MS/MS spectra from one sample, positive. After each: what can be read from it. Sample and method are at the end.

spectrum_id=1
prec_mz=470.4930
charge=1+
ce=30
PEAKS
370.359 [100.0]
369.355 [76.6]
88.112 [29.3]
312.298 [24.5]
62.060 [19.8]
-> Small ions: 88.112 C5H14N+, 62.060 C2H8NO+. No formula scored well. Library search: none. The spectrum may be mixed. Retention 564 s.

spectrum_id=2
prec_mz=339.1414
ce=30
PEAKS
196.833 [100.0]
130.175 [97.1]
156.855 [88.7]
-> Composition C15H24NaO7+; not identified further. Another ion of the same compound would help confirm this. Much of the strong signal is not assigned to this ion. The spectrum may be mixed. Retention 562 s.

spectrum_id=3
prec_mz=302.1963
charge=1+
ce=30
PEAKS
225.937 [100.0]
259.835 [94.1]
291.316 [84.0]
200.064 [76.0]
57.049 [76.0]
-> Ion formula probably C15H28NO5+. A better scan would help confirm this. Much of the strong signal is not assigned to this ion. Retention 561 s.

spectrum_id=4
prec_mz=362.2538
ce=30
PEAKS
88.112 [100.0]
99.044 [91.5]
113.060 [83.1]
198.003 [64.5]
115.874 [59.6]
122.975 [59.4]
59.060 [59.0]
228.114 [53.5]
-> Composition C18H36NO6+; not identified further. A better scan would help confirm this. The spectrum may be mixed. Retention 563 s.

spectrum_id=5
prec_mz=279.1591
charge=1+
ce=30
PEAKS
149.023 [100.0] (C8H5O3+)
59.611 [2.4]
120.896 [2.3]
86.795 [2.2]
-> Composition C16H23O4+; not identified further. Class: Benzene and substituted derivatives. A better scan would help confirm this. Confidence 0.98. Retention 565 s.
Structure candidates for C16H22O4 [M+H]+, most likely first: Dibutyl phthalate, CCCCOC(=O)c1ccccc1C(=O)OCCCC: 29% | Diisobutyl phthalate, CC(C)COC(=O)c1ccccc1C(=O)OCC(C)C: 4% | none of these: 67%

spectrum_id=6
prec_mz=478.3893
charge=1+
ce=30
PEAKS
88.112 [100.0] (C5H14N+)
53.730 [11.3]
64.444 [10.4]
144.510 [9.8]
83.569 [9.6]
71.564 [9.4]
-> Ion formula probably C29H52NO4+. A better scan would help confirm this. Confidence 0.75. The spectrum may be mixed. Retention 563 s.

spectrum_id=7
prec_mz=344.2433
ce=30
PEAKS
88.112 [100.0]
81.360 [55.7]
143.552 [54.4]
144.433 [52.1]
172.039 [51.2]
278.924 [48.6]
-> Ion formula probably C18H34NO5+. A better scan would help confirm this. Much of the strong signal is not assigned to this ion. The spectrum may be mixed. Retention 563 s.

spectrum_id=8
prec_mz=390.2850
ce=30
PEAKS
149.023 [100.0] (C8H5O3+)
71.085 [14.6] (C5H11+)
167.033 [10.4] (C8H7O4+)
88.112 [8.5] (C5H14N+)
95.086 [7.6] (C7H11+)
57.070 [7.6] (C4H9+)
81.070 [6.6] (C6H9+)
55.050 [6.4]
149.047 [5.8]
66.027 [5.5]
96.089 [5.3]
169.086 [5.2] (C9H13O3+)
233.832 [5.1]
58.909 [4.6]
-> Ion formula probably C20H40NO6+. Another ion of the same compound would help confirm this. Confidence 0.85. The spectrum may be mixed. Retention 565 s.

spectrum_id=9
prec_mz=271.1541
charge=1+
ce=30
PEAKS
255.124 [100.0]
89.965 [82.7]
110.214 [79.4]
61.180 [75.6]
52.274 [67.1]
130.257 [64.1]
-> Ion formula probably C14H23O5+. Another ion of the same compound would help confirm this. Much of the strong signal is not assigned to this ion. Retention 563 s.

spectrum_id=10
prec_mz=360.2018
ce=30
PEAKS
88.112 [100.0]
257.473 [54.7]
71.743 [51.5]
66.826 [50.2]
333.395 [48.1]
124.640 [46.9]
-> Ion formula probably C17H30NO7+. A better scan would help confirm this. Much of the strong signal is not assigned to this ion. The spectrum may be mixed. Retention 564 s.

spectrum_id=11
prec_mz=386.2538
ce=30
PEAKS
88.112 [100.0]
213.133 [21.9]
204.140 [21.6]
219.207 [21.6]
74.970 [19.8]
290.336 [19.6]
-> Ion formula probably C20H36NO6+. A better scan would help confirm this. The spectrum may be mixed. Retention 564 s.

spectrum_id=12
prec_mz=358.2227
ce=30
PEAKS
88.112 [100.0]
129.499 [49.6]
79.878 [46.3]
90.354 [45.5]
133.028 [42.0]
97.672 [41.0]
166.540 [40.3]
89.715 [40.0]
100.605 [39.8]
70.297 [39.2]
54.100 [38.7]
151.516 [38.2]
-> Ion formula probably C18H32NO6+. Another ion of the same compound would help confirm this. Much of the strong signal is not assigned to this ion. The spectrum may be mixed. Retention 563 s.

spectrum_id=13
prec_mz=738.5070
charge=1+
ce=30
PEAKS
597.487 [100.0] (C39H65O4+)
339.289 [24.0] (C21H39O3+)
265.251 [21.2]
104.362 [18.1]
106.812 [17.9]
92.310 [17.9]
213.284 [17.5]
-> Composition C41H73NO8P+; not identified further. Class: Glycerophospholipids. Confidence 0.99. Retention 564 s.

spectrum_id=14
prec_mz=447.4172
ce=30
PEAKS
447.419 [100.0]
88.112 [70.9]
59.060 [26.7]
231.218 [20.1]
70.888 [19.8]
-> Composition C28H56NaO2+; not identified further. Another ion of the same compound would help confirm this. Much of the strong signal is not assigned to this ion. Retention 564 s.

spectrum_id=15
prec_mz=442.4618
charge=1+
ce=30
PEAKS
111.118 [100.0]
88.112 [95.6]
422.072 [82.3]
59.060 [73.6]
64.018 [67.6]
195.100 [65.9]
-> Ion formula probably C28H60NO2+. A better scan would help confirm this. The spectrum may be mixed. Retention 565 s.

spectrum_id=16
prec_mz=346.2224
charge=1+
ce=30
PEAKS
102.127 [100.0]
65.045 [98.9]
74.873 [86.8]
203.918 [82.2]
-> Ion formula probably C17H32NO6+. A better scan would help confirm this. Much of the strong signal is not assigned to this ion. Retention 564 s.

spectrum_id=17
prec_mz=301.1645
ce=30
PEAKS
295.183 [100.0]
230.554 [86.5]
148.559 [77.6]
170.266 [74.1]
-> Ion formula probably C15H25O6+. Another ion of the same compound would help confirm this. Much of the strong signal is not assigned to this ion. Retention 562 s.

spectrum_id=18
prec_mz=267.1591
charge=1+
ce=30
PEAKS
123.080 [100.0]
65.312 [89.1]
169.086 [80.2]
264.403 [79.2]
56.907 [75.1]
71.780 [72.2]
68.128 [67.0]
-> Composition C15H23O4+; not identified further. Much of the strong signal is not assigned to this ion. Retention 563 s.

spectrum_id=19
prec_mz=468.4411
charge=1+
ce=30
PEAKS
468.441 [100.0] (C29H58NO3+ precursor)
368.352 [72.9] (C23H46NO2+)
311.295 [19.5] (C20H39O2+)
328.321 [13.2] (C20H42NO2+)
62.060 [7.2] (C2H8NO+)
369.356 [5.5]
52.049 [5.4]
102.091 [3.2] (C5H12NO+)
123.117 [3.2] (C9H15+)
85.065 [2.8]
412.380 [2.3]
-> Likely CCCCCCCCCCCCCCCCCC(=O)OCCN1C(C)(C)CC(O)CC1(C)C or a close isomer (C29H57NO3, [M+H]+). Class: Fatty Acyls. Confidence 0.70. Retention 562 s.
Structure candidates for C29H57NO3 [M+H]+, most likely first: CCCCCCCCCCCCCCCCCC(=O)OCCN1C(C)(C)CC(O)CC1(C)C: 70% | none of these: 30%

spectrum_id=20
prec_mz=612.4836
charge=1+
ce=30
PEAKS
368.352 [100.0] (C23H46NO2+)
612.484 [31.4] (C35H66NO7+ precursor)
123.117 [19.3] (C9H15+)
311.295 [12.6] (C20H39O2+)
328.321 [5.9] (C20H42NO2+)
102.092 [5.4] (C5H12NO+)
369.354 [4.7]
81.070 [4.6] (C6H9+)
368.292 [4.3]
145.050 [3.7]
495.890 [3.0]
99.989 [2.8]
114.103 [2.6]
134.935 [2.5]
-> Ion formula probably C35H66NO7+. Confidence 0.62. Retention 563 s.
Structure candidates for C35H65NO7 [M+H]+, most likely first: CCCCCCCCCCCCCCCCCC(=O)OCCN1C(C)(C)CC(OC(=O)CCC(=O)OCCO)CC1(C)C (in silico): 20% | none of these: 80%

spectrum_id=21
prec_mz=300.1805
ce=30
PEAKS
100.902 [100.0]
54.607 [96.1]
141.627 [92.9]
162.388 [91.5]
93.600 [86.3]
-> Ion formula probably C15H26NO5+. Another ion of the same compound would help confirm this. Much of the strong signal is not assigned to this ion. Retention 564 s.

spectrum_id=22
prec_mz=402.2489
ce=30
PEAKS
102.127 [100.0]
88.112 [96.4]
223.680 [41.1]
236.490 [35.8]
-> Ion formula probably C20H36NO7+. Another ion of the same compound would help confirm this. Confidence 0.79. The spectrum may be mixed. Retention 561 s.

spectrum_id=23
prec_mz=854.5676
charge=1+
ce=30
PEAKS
671.502 [100.0]
146.982 [75.6] (C2H5NaO4P+)
795.496 [30.4]
854.566 [17.9] (C48H82NNaO8P+ precursor)
649.524 [16.0]
672.504 [13.0]
184.073 [6.3]
247.895 [4.2]
122.160 [3.7]
492.514 [3.6]
90.033 [3.4]
97.997 [3.3]
-> Likely formula C48H82NO8P ([M+Na]+, ion C48H82NNaO8P+). Class: Glycerophospholipids. Confidence 0.87. Retention 562 s.

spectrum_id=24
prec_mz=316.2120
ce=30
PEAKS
88.112 [100.0] (C5H14N+)
102.091 [98.3] (C5H12NO+)
316.213 [84.0] (C16H30NO5+ precursor)
111.044 [70.3] (C6H7O2+)
136.088 [62.8] (C9H12O+•)
-> Ion formula probably C16H30NO5+. Confidence 0.72. Retention 563 s.

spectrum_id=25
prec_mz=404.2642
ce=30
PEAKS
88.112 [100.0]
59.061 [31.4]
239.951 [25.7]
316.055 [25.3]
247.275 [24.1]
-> Ion formula probably C20H38NO7+. Another ion of the same compound would help confirm this. Much of the strong signal is not assigned to this ion. Retention 564 s.

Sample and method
Organism: Caenorhabditis elegans
Instrument: Thermo Orbitrap ID-X Tribrid
Study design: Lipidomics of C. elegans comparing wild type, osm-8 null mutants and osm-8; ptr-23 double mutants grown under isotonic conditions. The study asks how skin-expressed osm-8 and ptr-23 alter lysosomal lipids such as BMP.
Sample metadata: time: day 1 adult; medium: NGM plates with OP50, 51 mM NaCl; genotype: osm-8(dr170) mutant; material: whole worms (day 1 adults); method: positive mode lipidomics, C18
Title: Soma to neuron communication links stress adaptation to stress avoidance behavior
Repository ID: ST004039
